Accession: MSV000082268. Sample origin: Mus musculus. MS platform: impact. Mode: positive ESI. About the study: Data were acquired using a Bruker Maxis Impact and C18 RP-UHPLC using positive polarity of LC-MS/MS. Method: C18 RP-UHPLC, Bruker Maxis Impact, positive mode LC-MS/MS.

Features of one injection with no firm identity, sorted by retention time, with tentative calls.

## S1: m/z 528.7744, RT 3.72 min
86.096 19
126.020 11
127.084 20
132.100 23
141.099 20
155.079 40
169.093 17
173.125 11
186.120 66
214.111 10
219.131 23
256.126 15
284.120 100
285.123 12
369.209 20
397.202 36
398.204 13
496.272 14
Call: Low-mass fragments fit 86.096 C5H12N+.

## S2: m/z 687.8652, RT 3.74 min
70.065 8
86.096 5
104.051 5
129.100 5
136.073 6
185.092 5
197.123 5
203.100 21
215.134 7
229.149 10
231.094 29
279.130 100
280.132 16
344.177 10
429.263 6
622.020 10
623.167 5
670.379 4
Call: Low-mass fragments fit 86.096 C5H12N+, 70.065 C4H8N+.

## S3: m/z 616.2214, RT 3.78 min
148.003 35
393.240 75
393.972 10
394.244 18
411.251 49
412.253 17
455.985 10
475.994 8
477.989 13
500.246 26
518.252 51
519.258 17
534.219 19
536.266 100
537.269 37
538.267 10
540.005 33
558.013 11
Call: Ion C26H43NNaO10S2+, likely [M+Na]+ of C26H43NO10S2; structure open. Likely class: Steroids and steroid derivatives.
Annotated peaks: 534.219 C24H40NO8S2+; 518.252 C26H41NNaO6S+; 411.251 C21H40NaO4S+
